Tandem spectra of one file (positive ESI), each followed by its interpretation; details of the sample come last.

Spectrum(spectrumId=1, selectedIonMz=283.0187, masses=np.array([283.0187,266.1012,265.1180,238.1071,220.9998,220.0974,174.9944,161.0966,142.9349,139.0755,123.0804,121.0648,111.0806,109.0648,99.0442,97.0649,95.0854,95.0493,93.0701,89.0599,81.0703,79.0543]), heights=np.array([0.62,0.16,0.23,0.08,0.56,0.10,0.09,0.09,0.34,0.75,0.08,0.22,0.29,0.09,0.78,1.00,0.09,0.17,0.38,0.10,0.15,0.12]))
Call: By mass alone: 81.0703 C6H9+, 79.0543 C6H7+. Ranked ion formulas (unconfirmed): C13H12ClO3S+, score 0.18. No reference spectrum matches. Eluted at 2.3 min.

Spectrum(spectrumId=2, selectedIonMz=231.1054, masses=np.array([231.1060,169.1225,169.0862,151.1119,141.0910,133.1013,127.1118,123.1168,123.0805,111.0805,109.1013,109.0649,107.0856,105.0700,105.0370,95.0856,95.0492,93.0700,91.0542,85.0650,81.0701,79.0545]), heights=np.array([0.21,0.19,0.03,0.38,0.02,0.05,0.14,0.05,0.05,0.23,1.00,0.09,0.49,0.03,0.03,0.04,0.02,0.07,0.02,0.02,0.10,0.02]), label=["C11H19O3S+ (precursor)","C10H17O2+ (CH2OS lost)","","C10H15O+ (CH4O2S lost)","","C10H13+ (CH6O3S lost)","C8H15O+","C9H15+","","C7H11O+","C8H13+","C7H9O+","C8H11+","","","","","C7H9+","","","C6H9+",""])
Call: Best ion formula, uncertain: C11H19O3S+. Eluted at 2.5 min.

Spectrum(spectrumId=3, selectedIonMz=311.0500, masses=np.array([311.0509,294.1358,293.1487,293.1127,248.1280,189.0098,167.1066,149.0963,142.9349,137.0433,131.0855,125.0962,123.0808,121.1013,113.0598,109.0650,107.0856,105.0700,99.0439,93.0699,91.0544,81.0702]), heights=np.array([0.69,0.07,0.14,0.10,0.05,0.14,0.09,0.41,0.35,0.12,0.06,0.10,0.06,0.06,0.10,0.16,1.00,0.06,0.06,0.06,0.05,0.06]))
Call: By mass alone: 113.0598 C6H9O2+, 109.0650 C7H9O+, 107.0856 C8H11+, 105.0700 C8H9+, 99.0439 C5H7O2+, 93.0699 C7H9+, 91.0544 C7H7+, 81.0702 C6H9+. Formula: undetermined. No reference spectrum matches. Eluted at 3.1 min.

Spectrum(spectrumId=4, precursorCharge="1+", selectedIonMz=190.0322, masses=np.array([190.0328,173.0812,172.1333,172.0750,172.0220,163.0216,162.0912,162.0374,155.1071,155.0705,137.0961,137.0057,135.9980,135.0264,129.0911,127.0756,111.0802,109.1014,109.0108,105.0338,99.0438,83.0857]), heights=np.array([0.40,0.09,0.10,0.03,0.06,0.06,0.04,0.28,0.09,0.09,0.03,1.00,0.07,0.09,0.28,0.07,0.04,0.06,0.18,0.05,0.03,0.07]), label=["C10H8NOS+ (precursor)","","","","C10H6NS+ (H2O lost)","C9H7OS+ (HCN lost)","","C9H8NS+ (CO lost)","","","","C7H5OS+ (C3H3N lost)","","C8H7S+ (C2HNO lost)","","","","","C6H5S+ (C4H3NO lost)","C7H5O+ (C3H3NS lost)","",""])
Call: Best ion formula, uncertain: C10H8NOS+. This scan alone may not settle the call. Eluted at 3.9 min.

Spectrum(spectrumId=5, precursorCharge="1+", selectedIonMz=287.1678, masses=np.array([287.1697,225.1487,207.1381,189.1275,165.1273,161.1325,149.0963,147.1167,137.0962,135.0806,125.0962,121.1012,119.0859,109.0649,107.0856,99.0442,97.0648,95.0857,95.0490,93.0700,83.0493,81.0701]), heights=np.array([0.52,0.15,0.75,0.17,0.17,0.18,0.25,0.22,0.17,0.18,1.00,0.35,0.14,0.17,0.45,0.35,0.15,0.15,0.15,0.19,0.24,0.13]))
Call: By mass alone: 165.1273 C11H17O+, 137.0962 C9H13O+, 125.0962 C8H13O+, 109.0649 C7H9O+, 107.0856 C8H11+, 99.0442 C5H7O2+, 97.0648 C6H9O+, 95.0857 C7H11+, 95.0490 C6H7O+, 93.0700 C7H9+, 83.0493 C5H7O+, 81.0701 C6H9+. Formula: undetermined. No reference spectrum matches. Eluted at 3.9 min.

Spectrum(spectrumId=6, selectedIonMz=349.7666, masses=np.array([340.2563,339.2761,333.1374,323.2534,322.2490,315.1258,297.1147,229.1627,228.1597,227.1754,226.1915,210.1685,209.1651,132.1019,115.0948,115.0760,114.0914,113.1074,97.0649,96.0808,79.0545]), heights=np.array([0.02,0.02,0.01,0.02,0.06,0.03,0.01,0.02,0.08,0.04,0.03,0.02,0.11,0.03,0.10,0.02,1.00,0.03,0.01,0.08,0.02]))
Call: By mass alone: 114.0914 C6H12NO+, 96.0808 C6H10N+. Formula: undetermined. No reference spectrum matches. Eluted at 4.5 min.

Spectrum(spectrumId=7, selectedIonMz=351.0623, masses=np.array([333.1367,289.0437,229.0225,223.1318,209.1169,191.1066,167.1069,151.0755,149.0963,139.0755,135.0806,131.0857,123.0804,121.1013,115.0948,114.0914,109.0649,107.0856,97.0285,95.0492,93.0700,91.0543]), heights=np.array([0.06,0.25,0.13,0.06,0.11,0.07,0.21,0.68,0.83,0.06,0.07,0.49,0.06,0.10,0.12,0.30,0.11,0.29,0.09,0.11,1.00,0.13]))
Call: By mass alone: 151.0755 C9H11O2+, 149.0963 C10H13O+, 139.0755 C8H11O2+, 135.0806 C9H11O+, 131.0857 C10H11+, 114.0914 C6H12NO+, 109.0649 C7H9O+, 107.0856 C8H11+, 97.0285 C5H5O2+, 95.0492 C6H7O+, 93.0700 C7H9+, 91.0543 C7H7+. Ranked ion formulas (unconfirmed): C13H16N2NaO6S+, score 0.19. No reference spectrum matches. Eluted at 4.6 min.

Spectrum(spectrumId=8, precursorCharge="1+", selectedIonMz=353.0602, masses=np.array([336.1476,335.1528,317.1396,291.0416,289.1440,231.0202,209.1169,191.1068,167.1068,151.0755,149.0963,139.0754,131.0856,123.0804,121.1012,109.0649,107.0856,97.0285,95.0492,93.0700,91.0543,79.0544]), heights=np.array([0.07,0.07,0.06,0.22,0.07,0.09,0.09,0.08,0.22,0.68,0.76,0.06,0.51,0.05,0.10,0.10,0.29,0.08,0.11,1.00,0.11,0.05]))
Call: By mass alone: 151.0755 C9H11O2+, 149.0963 C10H13O+, 131.0856 C10H11+, 109.0649 C7H9O+, 107.0856 C8H11+, 97.0285 C5H5O2+, 95.0492 C6H7O+, 93.0700 C7H9+, 91.0543 C7H7+, 79.0544 C6H7+. Ranked ion formulas (unconfirmed): C13H18N2NaO4S2+, score 0.23. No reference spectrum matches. Eluted at 4.6 min.

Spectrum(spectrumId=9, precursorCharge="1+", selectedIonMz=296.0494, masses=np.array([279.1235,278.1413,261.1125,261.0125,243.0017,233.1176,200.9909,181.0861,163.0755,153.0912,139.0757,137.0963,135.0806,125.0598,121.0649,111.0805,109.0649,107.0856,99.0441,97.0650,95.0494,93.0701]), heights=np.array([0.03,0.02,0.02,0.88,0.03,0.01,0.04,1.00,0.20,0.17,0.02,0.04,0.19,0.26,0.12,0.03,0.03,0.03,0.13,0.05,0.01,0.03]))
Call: Precursor loses H2O + NH3 to 261.0125. Formula: undetermined. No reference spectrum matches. Eluted at 4.9 min.

Spectrum(spectrumId=10, precursorCharge="1+", selectedIonMz=255.1203, masses=np.array([255.1206,237.1486,219.1383,195.1014,179.1067,177.0909,161.0963,159.1170,149.0963,135.0804,133.1013,127.0754,121.1012,121.0651,119.0856,111.0807,109.0649,107.0857,99.0441,97.0650,95.0492,93.0700]), heights=np.array([1.00,0.22,0.35,0.21,0.18,0.10,0.11,0.10,0.11,0.12,0.12,0.18,0.10,0.09,0.12,0.10,0.20,0.16,0.19,0.10,0.12,0.11]), label=["C11H20NaO5+ (precursor)","","","C11H15O3+ (H5NaO2 lost)","C11H15O2+ (H5NaO3 lost)","C11H13O2+ (H7NaO3 lost)","C11H13O+ (H7NaO4 lost)","","C10H13O+","C9H11O+","C10H13+","C7H11O2+","","C8H9O+","C9H11+","C7H11O+","C7H9O+","C8H11+","C5H7O2+","C6H9O+","C6H7O+","C7H9+"])
Call: Best ion formula, uncertain: C11H20NaO5+. Eluted at 5.8 min.

Spectrum(spectrumId=11, precursorCharge="1+", selectedIonMz=384.2384, masses=np.array([367.1765,349.2029,349.1651,331.1919,331.1548,321.1711,313.1813,303.1604,261.1496,243.1383,215.1434,201.1274,183.1023,165.0912,153.0916,149.0963,135.0805,123.0806,117.0911,109.0649,99.0442,93.0699]), heights=np.array([0.50,0.96,0.83,1.00,0.46,0.34,0.32,0.48,0.26,0.61,0.28,0.32,0.56,0.33,0.26,0.27,0.33,0.26,0.43,0.35,0.40,0.29]), label=["","","","","","","","","","","","C14H17O+","C10H15O3+","C10H13O2+","C9H13O2+","C10H13O+","C9H11O+","","C6H13O2+","C7H9O+","C5H7O2+","C7H9+"])
Call: Likely formula C20H30O6 ([M+NH4]+, ion C20H34NO6+). Eluted at 6.5 min.

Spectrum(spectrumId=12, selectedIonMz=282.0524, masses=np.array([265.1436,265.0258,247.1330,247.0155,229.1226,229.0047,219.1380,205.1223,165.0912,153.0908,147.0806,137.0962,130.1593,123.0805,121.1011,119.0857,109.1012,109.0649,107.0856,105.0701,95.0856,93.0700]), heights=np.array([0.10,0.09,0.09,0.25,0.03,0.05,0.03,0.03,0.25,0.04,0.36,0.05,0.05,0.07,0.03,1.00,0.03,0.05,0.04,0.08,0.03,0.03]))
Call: Precursor loses H2O + NH3 to 247.0155. Ranked ion formulas (unconfirmed): C12H13NO5P+, score 0.81. The first would be C12H12NO5P as [M+H]+. If C12H13NO5P+: assigned ions: 265.0258 C12H10O5P+, 247.0155 C12H8O4P+, 165.0912 C10H13O2+, 147.0806 C10H11O+, 137.0962 C9H13O+, 119.0857 C9H11+, 109.0649 C7H9O+, 105.0701 C8H9+. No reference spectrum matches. Eluted at 6.9 min.

Spectrum(spectrumId=13, precursorCharge="1+", selectedIonMz=209.0994, masses=np.array([209.0996,191.1424,191.1069,191.0890,163.1115,163.0577,162.0498,158.1091,151.1118,151.0755,149.0961,149.0421,145.1013,143.0857,133.1012,121.1012,118.0580,117.0547,109.0649,107.0856,105.0699,93.0700]), heights=np.array([0.78,0.09,0.09,0.16,0.08,0.89,0.13,0.53,0.08,0.25,0.08,1.00,0.08,0.11,0.12,0.10,0.10,0.10,0.28,0.12,0.08,0.09]), label=["C12H17OS+ (precursor)","","","C12H15S+ (H2O lost)","C11H15O+ (CH2S lost)","C10H11S+ (C2H6O lost)","C10H10S+•","C12H14+•","C10H15O+ (C2H2S lost)","","C10H13O+ (C2H4S lost)","C9H9S+ (C3H8O lost)","C11H13+ (CH4OS lost)","C11H11+ (CH6OS lost)","C10H13+ (C2H4OS lost)","","","","C7H9O+","C8H11+","C8H9+","C7H9+"])
Call: Likely formula C12H16OS ([M+H]+, ion C12H17OS+). Eluted at 7.1 min.

Spectrum(spectrumId=14, precursorCharge="1+", selectedIonMz=396.2363, masses=np.array([396.2376,379.1768,364.2098,361.2031,361.1655,343.1927,343.1547,333.1713,319.1534,315.1608,183.1019,165.0910,149.0963,145.1012,133.1012,123.0810,109.0649,107.0857,101.0599,99.0442,95.0491,93.0700]), heights=np.array([0.47,0.11,1.00,0.05,0.14,0.07,0.06,0.08,0.05,0.06,0.06,0.06,0.05,0.05,0.06,0.06,0.08,0.05,0.05,0.08,0.05,0.05]), label=["C19H35NNaO6+ (precursor)","","C18H31NNaO5+ (CH4O lost)","","","","","","","","C10H15O3+","C10H13O2+","C10H13O+","C11H13+","C10H13+","","C7H9O+","C8H11+","C5H9O2+","C5H7O2+","C6H7O+","C7H9+"])
Call: Best ion formula, uncertain: C19H35NNaO6+. This scan alone may not settle the call. Eluted at 7.3 min.

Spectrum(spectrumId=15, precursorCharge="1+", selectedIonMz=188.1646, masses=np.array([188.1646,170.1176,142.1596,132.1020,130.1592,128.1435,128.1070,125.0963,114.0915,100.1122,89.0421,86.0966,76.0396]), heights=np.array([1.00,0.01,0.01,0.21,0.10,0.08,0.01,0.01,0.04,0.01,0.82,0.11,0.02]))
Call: Composition C10H22NO2+; not identified further. Eluted at 7.8 min.

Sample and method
Source given for the study: environmental samples
MS platform: Q Exactive
Study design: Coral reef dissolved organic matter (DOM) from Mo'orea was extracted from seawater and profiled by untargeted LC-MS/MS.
Method: Q Exactive LC-MS/MS, PPL extract
Setting: coral reef, Mo'orea
Material: seawater DOM (PPL extract)
Title: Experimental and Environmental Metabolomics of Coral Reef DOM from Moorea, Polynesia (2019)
